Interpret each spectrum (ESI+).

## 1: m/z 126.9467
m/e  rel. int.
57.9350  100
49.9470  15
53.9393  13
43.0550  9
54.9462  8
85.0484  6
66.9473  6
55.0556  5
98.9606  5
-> Likely inorganic or metal-containing ion. Estimated probability 0.80.

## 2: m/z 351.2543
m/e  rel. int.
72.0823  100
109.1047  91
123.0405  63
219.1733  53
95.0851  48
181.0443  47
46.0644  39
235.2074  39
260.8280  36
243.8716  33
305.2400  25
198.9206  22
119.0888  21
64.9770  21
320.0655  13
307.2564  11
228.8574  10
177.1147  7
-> Low-mass fragments fit 95.0851 C7H11+, 46.0644 C2H8N+.

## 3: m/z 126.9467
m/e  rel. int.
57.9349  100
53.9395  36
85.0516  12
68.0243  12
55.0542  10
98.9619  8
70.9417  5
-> Likely inorganic or metal-containing ion. Estimated probability 0.80.

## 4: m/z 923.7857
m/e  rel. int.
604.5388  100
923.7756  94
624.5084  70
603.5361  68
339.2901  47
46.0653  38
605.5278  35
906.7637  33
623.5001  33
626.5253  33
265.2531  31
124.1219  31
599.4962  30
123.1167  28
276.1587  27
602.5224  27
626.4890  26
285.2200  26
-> Low-mass fragments fit 123.1167 C9H15+, 46.0653 C2H8N+.

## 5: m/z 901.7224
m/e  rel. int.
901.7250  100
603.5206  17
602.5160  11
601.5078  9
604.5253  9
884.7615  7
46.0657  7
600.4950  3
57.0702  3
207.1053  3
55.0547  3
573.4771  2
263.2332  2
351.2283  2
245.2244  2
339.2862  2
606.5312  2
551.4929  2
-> Low-mass fragments fit 57.0702 C4H9+, 55.0547 C4H7+, 46.0657 C2H8N+.

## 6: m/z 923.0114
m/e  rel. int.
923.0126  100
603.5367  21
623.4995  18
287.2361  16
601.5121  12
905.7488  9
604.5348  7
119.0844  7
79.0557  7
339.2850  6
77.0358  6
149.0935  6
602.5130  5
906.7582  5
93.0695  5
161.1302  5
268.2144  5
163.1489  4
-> Low-mass fragments fit 163.1489 C12H19+, 93.0695 C7H9+.

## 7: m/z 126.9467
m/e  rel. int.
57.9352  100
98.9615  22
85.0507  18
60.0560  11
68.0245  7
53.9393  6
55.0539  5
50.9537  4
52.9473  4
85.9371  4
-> Likely inorganic or metal-containing ion. Estimated probability 0.80.

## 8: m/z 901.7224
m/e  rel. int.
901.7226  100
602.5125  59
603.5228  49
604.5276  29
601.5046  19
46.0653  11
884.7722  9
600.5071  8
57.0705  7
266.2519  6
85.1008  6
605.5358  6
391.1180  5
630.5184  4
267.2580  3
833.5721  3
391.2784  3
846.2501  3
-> Low-mass fragments fit 85.1008 C6H13+, 57.0705 C4H9+, 46.0653 C2H8N+.

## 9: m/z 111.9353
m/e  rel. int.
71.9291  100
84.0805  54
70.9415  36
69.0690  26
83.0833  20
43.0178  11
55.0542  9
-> No annotation.

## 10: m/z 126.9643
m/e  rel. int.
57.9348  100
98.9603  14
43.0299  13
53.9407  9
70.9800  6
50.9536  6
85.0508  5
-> Likely inorganic or metal-containing ion. Estimated probability 0.80.

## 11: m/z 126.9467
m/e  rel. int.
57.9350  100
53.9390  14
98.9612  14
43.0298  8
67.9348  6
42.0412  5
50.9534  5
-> Likely inorganic or metal-containing ion. Estimated probability 0.80.

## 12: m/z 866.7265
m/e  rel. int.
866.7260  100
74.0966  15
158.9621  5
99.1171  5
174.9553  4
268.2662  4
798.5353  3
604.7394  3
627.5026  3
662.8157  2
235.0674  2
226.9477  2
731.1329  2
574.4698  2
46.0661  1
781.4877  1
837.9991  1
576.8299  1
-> Low-mass fragments fit 99.1171 C7H15+, 74.0966 C4H12N+, 46.0661 C2H8N+.

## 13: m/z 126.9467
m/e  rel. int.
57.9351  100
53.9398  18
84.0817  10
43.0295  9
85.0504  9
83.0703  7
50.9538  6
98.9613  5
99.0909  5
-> Likely inorganic or metal-containing ion. Estimated probability 0.80.

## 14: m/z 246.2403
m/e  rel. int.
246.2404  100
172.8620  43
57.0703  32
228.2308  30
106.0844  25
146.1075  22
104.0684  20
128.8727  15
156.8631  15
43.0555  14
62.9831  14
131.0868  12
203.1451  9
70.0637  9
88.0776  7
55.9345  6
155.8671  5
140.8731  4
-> Unknown.

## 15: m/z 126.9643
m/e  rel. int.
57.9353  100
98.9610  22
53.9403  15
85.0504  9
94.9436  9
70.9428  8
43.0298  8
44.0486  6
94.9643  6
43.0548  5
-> Likely inorganic or metal-containing ion. Estimated probability 0.80.

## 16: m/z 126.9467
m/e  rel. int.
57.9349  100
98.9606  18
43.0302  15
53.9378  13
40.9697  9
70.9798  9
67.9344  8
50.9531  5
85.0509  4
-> Likely inorganic or metal-containing ion. Estimated probability 0.80.

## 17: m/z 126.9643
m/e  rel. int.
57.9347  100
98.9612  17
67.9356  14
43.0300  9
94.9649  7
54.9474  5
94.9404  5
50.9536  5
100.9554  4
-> Likely inorganic or metal-containing ion. Estimated probability 0.80.

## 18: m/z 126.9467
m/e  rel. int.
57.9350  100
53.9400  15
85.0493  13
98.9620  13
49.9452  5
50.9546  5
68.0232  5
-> Likely inorganic or metal-containing ion. Estimated probability 0.80.

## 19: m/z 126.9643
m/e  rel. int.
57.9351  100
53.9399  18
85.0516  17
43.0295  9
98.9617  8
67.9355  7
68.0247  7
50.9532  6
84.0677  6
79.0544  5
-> Likely inorganic or metal-containing ion. Estimated probability 0.80.

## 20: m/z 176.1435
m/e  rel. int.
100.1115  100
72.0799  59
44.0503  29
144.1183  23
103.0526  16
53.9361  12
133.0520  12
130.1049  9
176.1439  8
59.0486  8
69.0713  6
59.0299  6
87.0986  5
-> Formula candidates: C12H18N+ (45% of fragment height). Top candidate: [M+H]+ of C12H17N. Under C12H18N+: fragment formulas: 100.1115 C6H14N+, 72.0799 C4H10N+, 44.0503 C2H6N+.

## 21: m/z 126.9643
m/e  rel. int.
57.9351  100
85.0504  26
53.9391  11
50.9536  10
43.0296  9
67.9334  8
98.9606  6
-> Likely inorganic or metal-containing ion. Estimated probability 0.80.

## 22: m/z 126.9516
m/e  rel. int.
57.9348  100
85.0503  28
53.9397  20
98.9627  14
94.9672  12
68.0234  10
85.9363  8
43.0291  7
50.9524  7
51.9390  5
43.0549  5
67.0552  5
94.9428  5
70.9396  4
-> Likely inorganic or metal-containing ion. Estimated probability 0.80.

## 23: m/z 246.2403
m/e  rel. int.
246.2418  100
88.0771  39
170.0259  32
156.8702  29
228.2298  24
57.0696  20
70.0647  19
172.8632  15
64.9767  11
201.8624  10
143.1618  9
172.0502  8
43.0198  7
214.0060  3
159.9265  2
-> Losses from the precursor: H2O to 228.2298.

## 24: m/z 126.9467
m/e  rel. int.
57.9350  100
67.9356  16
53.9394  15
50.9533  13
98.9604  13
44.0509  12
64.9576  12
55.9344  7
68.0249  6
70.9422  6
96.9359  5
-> Likely inorganic or metal-containing ion. Estimated probability 0.80.

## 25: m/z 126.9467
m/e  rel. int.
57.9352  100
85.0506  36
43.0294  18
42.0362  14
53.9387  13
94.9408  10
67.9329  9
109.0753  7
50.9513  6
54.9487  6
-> Likely inorganic or metal-containing ion. Estimated probability 0.80.

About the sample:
Source: Homo sapiens
Instrument: 6545 Q-TOF LC/MS
Project: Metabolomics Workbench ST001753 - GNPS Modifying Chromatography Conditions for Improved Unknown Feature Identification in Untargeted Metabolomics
